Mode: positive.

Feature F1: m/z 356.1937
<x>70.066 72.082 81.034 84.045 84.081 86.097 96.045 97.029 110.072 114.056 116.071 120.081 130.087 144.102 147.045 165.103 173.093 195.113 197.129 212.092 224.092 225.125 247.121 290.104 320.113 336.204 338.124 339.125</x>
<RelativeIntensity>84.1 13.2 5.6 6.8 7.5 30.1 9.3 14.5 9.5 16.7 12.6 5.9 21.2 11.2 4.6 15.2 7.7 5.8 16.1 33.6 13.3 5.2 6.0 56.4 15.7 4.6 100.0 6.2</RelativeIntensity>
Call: Fragments with one fitting formula: 173.093 C7H13N2O3+, 165.103 C9H13N2O+, 144.102 C7H14NO2+, 130.087 C6H12NO2+, 120.081 C8H10N+, 116.071 C5H10NO2+, 114.056 C5H8NO2+, 110.072 C5H8N3+, 97.029 C5H5O2+, 96.045 C5H6NO+, 86.097 C5H12N+, 84.081 C5H10N+, 84.045 C4H6NO+, 81.034 C5H5O+. RT = 6.9 min

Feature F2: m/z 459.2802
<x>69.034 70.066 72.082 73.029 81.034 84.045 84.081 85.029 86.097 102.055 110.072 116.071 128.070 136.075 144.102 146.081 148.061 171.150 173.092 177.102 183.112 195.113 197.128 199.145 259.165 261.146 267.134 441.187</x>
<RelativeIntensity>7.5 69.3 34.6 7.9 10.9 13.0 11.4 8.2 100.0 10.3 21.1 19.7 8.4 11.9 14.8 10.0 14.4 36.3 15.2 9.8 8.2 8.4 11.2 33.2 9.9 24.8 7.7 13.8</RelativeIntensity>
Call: Fragments with one fitting formula: 173.092 C7H13N2O3+, 171.150 C9H19N2O+, 146.081 C6H12NO3+, 116.071 C5H10NO2+, 110.072 C5H8N3+, 102.055 C4H8NO2+, 86.097 C5H12N+, 85.029 C4H5O2+, 84.081 C5H10N+, 84.045 C4H6NO+, 81.034 C5H5O+, 73.029 C3H5O2+, 72.082 C4H10N+, 69.034 C4H5O+. RT = 6.9 min

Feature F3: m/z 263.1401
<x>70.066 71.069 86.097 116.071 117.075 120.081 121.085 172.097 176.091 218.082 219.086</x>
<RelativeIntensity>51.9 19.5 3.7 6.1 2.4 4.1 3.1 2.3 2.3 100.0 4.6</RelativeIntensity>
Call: Fragments with one fitting formula: 116.071 C5H10NO2+, 70.066 C4H8N+. RT = 6.9 min

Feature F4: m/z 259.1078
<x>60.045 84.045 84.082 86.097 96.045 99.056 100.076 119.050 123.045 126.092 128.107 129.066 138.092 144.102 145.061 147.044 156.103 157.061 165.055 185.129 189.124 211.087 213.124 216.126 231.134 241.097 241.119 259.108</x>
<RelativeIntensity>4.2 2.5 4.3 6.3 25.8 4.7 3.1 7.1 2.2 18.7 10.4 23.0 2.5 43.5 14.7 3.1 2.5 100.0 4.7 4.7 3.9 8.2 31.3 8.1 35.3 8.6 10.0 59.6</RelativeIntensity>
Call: Likely formula C14H14N2O3 ([M+H]+, ion C14H15N2O3+). Confidence 0.73. RT = 6.9 min.
Structure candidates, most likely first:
  Oxagrelate, CCOC(=O)c1c(C)cc2c(CO)n[nH]c(=O)c2c1C as [M+H-H2O]+, p=9%
  O=C1NOCC1NCc1c(O)ccc2ccccc12 as [M+H]+, p=5%
  not listed, p=86%
Peak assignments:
  259.108 C14H15N2O3+ precursor
  211.087 C13H11N2O+ loss of CH4O2
  165.055 C9H9O3+ loss of C5H6N2
  157.061 C6H9N2O3+
  145.061 C5H9N2O3+
  129.066 C5H9N2O2+
  119.050 C8H7O+
  99.056 C4H7N2O+
  96.045 C5H6NO+
  84.082 C5H10N+
  60.045 C2H6NO+

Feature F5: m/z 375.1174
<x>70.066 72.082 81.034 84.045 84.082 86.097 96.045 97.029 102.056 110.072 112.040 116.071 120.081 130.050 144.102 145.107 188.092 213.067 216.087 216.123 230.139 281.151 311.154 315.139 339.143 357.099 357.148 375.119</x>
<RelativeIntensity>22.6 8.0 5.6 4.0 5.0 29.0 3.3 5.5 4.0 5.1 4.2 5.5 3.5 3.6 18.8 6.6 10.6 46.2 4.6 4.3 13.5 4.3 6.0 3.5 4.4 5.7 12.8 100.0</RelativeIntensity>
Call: Neutral losses: C6H10O5 to 213.067. Fragments with one fitting formula: 144.102 C7H14NO2+, 130.050 C5H8NO3+, 120.081 C8H10N+, 116.071 C5H10NO2+, 112.040 C5H6NO2+, 110.072 C5H8N3+, 102.056 C4H8NO2+, 97.029 C5H5O2+, 96.045 C5H6NO+, 86.097 C5H12N+, 84.082 C5H10N+, 84.045 C4H6NO+, 81.034 C5H5O+, 72.082 C4H10N+, 70.066 C4H8N+. RT = 7.0 min

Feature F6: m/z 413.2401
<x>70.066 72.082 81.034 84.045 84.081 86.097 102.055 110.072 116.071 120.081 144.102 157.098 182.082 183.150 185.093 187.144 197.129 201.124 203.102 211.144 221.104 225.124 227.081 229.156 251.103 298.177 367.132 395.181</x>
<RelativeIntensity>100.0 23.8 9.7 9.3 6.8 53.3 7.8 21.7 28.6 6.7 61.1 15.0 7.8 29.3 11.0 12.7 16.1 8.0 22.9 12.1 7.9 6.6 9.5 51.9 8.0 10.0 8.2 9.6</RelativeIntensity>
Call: Best ion formula, uncertain: C19H33N4O6+. A better scan would help confirm this. Confidence 0.64. RT = 7.0 min.
Peak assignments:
  298.177 C14H24N3O4+
  251.103 C12H15N2O4+
  229.156 C11H21N2O3+
  225.124 C11H17N2O3+
  211.144 C11H19N2O2+
  201.124 C9H17N2O3+
  197.129 C10H17N2O2+
  187.144 C9H19N2O2+
  185.093 C8H13N2O3+
  183.150 C10H19N2O+
  182.082 C9H12NO3+
  157.098 C7H13N2O2+
  144.102 C7H14NO2+
  120.081 C8H10N+
  116.071 C5H10NO2+
  110.072 C5H8N3+
  102.055 C4H8NO2+
  86.097 C5H12N+
  84.081 C5H10N+
  84.045 C4H6NO+
  81.034 C5H5O+
  72.082 C4H10N+
  70.066 C4H8N+

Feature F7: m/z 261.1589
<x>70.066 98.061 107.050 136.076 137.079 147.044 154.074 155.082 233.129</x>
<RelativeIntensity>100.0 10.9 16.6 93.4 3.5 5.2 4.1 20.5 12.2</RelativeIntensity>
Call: Neutral losses: C2H4 to 233.129. Tentative formulas, best first: C15H21N2O2+ (score 0.52, explains 91%). Assuming C15H21N2O2+: assigned ions: 233.129 C13H17N2O2+, 155.082 C7H11N2O2+, 147.044 C9H7O2+, 136.076 C8H10NO+, 107.050 C7H7O+, 98.061 C5H8NO+, 70.066 C4H8N+. RT = 7.0 min

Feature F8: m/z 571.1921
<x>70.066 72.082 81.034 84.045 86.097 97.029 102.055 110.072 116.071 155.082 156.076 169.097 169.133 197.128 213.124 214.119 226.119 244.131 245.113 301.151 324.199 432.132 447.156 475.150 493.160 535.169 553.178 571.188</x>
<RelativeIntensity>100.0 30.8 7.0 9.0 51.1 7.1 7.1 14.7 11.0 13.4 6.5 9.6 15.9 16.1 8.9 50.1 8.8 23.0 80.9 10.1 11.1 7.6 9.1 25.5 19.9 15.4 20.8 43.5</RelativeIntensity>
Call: Fragments with one fitting formula: 169.097 C8H13N2O2+, 155.082 C7H11N2O2+, 116.071 C5H10NO2+, 110.072 C5H8N3+, 102.055 C4H8NO2+, 97.029 C5H5O2+, 86.097 C5H12N+, 84.045 C4H6NO+, 81.034 C5H5O+, 72.082 C4H10N+, 70.066 C4H8N+. RT = 7.0 min

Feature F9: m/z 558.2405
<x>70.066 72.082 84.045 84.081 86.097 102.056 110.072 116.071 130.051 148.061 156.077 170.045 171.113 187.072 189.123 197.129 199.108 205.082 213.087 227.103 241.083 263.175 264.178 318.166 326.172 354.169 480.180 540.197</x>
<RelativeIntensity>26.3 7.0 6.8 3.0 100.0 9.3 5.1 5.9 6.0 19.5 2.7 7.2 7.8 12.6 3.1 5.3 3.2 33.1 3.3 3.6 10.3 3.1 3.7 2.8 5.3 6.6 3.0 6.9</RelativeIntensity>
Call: Fragments with one fitting formula: 171.113 C8H15N2O2+, 148.061 C5H10NO4+, 130.051 C5H8NO3+, 116.071 C5H10NO2+, 110.072 C5H8N3+, 102.056 C4H8NO2+, 86.097 C5H12N+, 84.045 C4H6NO+, 72.082 C4H10N+, 70.066 C4H8N+. Tentative formulas, best first: C23H36N5O11+ (score 0.10, explains 93%). RT = 7.0 min

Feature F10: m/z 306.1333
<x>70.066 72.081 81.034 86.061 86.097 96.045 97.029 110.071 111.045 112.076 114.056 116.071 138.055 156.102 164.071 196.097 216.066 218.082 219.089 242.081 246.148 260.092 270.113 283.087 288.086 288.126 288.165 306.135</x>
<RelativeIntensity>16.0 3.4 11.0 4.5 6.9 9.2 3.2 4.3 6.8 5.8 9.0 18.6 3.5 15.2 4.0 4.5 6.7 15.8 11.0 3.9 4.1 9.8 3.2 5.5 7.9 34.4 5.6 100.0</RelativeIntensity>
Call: Ion formula C16H20NO5+; adduct and structure open. Confidence 0.98. RT = 7.1 min.
Peak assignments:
  306.135 C16H20NO5+ precursor
  270.113 C16H16NO3+ loss of 2 H2O
  219.089 C12H13NO3+•
  218.082 C12H12NO3+ loss of C4H8O2
  216.066 C12H10NO3+ loss of C4H10O2
  196.097 C10H14NO3+
  164.071 C9H10NO2+
  156.102 C8H14NO2+
  138.055 C7H8NO2+
  116.071 C5H10NO2+
  114.056 C5H8NO2+
  112.076 C6H10NO+
  111.045 C6H7O2+
  97.029 C5H5O2+
  96.045 C5H6NO+
  86.097 C5H12N+
  86.061 C4H8NO+
  81.034 C5H5O+
  72.081 C4H10N+
  70.066 C4H8N+

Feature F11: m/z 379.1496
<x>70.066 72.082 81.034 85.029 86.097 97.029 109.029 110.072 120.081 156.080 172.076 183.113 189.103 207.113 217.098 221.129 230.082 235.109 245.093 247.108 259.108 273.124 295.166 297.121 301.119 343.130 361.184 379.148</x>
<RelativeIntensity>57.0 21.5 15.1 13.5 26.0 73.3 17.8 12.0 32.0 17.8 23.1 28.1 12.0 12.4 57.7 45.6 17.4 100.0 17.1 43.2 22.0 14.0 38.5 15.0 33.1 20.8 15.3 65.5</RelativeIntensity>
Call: Reads as metal adduct ion. Confidence 0.50. RT = 7.1 min

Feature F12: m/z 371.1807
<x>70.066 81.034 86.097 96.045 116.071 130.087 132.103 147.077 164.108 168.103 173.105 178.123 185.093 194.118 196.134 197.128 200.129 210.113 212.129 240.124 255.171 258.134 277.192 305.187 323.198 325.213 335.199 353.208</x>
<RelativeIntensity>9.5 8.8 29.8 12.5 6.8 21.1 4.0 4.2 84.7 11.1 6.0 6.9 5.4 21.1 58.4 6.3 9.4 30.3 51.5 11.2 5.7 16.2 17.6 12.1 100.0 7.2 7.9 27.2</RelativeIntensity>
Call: Neutral losses: C8H13NO5 to 168.103. Tentative formulas, best first: C17H27N2O7+ (score 0.51, explains 89%). Assuming C17H27N2O7+: assigned ions: 258.134 C12H20NO5+, 255.171 C13H23N2O3+, 240.124 C12H18NO4+, 212.129 C11H18NO3+, 210.113 C11H16NO3+, 200.129 C10H18NO3+, 197.128 C10H17N2O2+, 196.134 C11H18NO2+, 194.118 C11H16NO2+, 185.093 C8H13N2O3+, 178.123 C11H16NO+, 168.103 C9H14NO2+, 164.108 C10H14NO+, 147.077 C5H11N2O3+, 130.087 C6H12NO2+, 116.071 C5H10NO2+, 96.045 C5H6NO+, 86.097 C5H12N+, 81.034 C5H5O+, 70.066 C4H8N+. RT = 7.1 min

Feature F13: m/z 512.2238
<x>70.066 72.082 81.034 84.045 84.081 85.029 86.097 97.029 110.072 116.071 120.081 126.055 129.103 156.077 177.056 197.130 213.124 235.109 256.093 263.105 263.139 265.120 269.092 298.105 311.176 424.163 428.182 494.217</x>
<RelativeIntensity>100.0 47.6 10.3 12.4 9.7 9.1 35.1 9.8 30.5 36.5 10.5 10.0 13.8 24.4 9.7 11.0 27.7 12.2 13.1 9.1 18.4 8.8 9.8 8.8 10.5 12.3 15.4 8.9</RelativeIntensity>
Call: Fragments with one fitting formula: 156.077 C6H10N3O2+, 129.103 C6H13N2O+, 126.055 C6H8NO2+, 120.081 C8H10N+, 116.071 C5H10NO2+, 110.072 C5H8N3+, 97.029 C5H5O2+, 86.097 C5H12N+, 85.029 C4H5O2+, 84.081 C5H10N+, 84.045 C4H6NO+, 81.034 C5H5O+, 70.066 C4H8N+. RT = 7.1 min

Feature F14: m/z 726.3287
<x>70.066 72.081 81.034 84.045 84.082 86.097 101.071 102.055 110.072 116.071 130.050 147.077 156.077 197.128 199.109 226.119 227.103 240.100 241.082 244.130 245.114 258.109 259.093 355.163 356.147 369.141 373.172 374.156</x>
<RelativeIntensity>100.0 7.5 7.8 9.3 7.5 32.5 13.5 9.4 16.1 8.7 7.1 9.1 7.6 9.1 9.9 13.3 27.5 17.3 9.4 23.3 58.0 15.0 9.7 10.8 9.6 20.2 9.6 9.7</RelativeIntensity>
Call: Fragments with one fitting formula: 156.077 C6H10N3O2+, 147.077 C5H11N2O3+, 130.050 C5H8NO3+, 116.071 C5H10NO2+, 110.072 C5H8N3+, 102.055 C4H8NO2+, 101.071 C4H9N2O+, 86.097 C5H12N+, 84.045 C4H6NO+, 81.034 C5H5O+, 72.081 C4H10N+, 70.066 C4H8N+. RT = 7.1 min

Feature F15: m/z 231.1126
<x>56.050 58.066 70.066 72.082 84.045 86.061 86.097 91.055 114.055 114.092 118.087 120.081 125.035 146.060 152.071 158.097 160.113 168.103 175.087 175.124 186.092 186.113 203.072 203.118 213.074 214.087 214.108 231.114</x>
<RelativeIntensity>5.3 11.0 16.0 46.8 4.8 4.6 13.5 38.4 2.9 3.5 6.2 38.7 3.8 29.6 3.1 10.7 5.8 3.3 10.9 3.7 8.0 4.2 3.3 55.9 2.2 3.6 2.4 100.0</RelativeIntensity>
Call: Likely formula C13H14N2O2 ([M+H]+, ion C13H15N2O2+). Confidence 0.72. RT = 7.1 min.
Peak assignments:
  231.114 C13H15N2O2+ precursor
  214.087 C13H12NO2+ loss of NH3
  203.118 C12H15N2O+ loss of CO
  186.092 C12H12NO+ loss of CH3NO
  175.124 C11H15N2+ loss of C2O2
  175.087 C10H11N2O+ loss of C3H4O
  160.113 C11H14N+ loss of C2HNO2
  158.097 C11H12N+ loss of C2H3NO2
  152.071 C8H10NO2+ loss of C5H5N
  146.060 C9H8NO+ loss of C4H7NO
  125.035 C5H5N2O2+
  120.081 C8H10N+
  114.055 C5H8NO2+
  91.055 C7H7+
  86.061 C4H8NO+
  84.045 C4H6NO+
  72.082 C4H10N+
  70.066 C4H8N+
  58.066 C3H8N+
  56.050 C3H6N+

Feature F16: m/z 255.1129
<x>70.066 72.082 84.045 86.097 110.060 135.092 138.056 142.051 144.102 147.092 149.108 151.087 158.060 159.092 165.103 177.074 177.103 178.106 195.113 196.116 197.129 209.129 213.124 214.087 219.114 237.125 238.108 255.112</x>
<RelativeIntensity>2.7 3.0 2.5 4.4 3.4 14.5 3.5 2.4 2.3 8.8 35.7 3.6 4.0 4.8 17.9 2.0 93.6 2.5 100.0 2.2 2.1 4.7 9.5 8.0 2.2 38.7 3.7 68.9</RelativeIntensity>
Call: Fragments with one fitting formula: 149.108 C9H13N2+, 147.092 C9H11N2+, 135.092 C8H11N2+. RT = 7.1 min

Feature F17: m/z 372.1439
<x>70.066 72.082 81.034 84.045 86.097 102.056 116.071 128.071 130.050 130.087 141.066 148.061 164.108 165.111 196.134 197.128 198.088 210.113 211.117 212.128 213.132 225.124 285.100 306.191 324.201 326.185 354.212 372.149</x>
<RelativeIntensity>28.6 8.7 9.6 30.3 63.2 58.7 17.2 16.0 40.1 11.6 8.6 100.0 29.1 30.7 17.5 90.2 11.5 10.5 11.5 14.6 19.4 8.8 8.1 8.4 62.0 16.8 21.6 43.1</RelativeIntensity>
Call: Likely formula C20H21NO6 ([M+H]+, ion C20H22NO6+). Confidence 0.79. RT = 7.1 min.
Structure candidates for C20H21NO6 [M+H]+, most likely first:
  O=C(O)CCC(NC(=O)Cc1ccc(OCc2ccccc2)cc1)C(=O)O (in silico), p=11%
  not listed, p=89%
Peak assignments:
  372.149 C20H22NO6+ precursor
  210.113 C11H16NO3+
  164.108 C10H14NO+
  148.061 C5H10NO4+
  130.087 C6H12NO2+
  130.050 C5H8NO3+
  128.071 C6H10NO2+
  116.071 C5H10NO2+
  102.056 C4H8NO2+
  86.097 C5H12N+
  84.045 C4H6NO+
  81.034 C5H5O+
  72.082 C4H10N+
  70.066 C4H8N+

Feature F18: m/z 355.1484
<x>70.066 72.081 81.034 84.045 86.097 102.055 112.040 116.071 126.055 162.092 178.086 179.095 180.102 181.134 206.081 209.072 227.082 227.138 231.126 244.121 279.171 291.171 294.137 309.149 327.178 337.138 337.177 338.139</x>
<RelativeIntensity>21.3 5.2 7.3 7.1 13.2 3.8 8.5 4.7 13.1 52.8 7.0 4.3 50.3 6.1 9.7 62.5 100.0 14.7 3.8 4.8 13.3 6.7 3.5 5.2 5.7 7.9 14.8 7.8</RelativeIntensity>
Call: Fragments with one fitting formula: 162.092 C10H12NO+, 126.055 C6H8NO2+, 112.040 C5H6NO2+, 86.097 C5H12N+, 84.045 C4H6NO+, 81.034 C5H5O+, 72.081 C4H10N+, 70.066 C4H8N+. RT = 7.2 min

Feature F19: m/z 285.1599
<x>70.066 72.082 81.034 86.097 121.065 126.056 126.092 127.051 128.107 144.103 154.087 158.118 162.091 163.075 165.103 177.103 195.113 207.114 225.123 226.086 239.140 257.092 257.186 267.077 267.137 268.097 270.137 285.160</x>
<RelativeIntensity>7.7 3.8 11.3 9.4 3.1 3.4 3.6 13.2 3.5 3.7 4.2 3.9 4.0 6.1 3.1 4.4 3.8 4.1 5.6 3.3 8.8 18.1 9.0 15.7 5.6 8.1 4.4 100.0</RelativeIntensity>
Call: Neutral losses: C3H9N to 226.086, C6H6 to 207.114. Fragments with one fitting formula: 165.103 C9H13N2O+, 154.087 C8H12NO2+, 144.103 C7H14NO2+, 127.051 C5H7N2O2+, 126.092 C7H12NO+, 126.056 C6H8NO2+, 121.065 C8H9O+, 86.097 C5H12N+, 81.034 C5H5O+, 72.082 C4H10N+, 70.066 C4H8N+. RT = 7.2 min

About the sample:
Source given for the study: cereal vinegar sediment (food)
MS platform: Q Exactive HF-X
Extract: 80% methanol
Material: cereal vinegar sediment
Method: positive mode, HSS T3, Q Exactive HF-X
Title: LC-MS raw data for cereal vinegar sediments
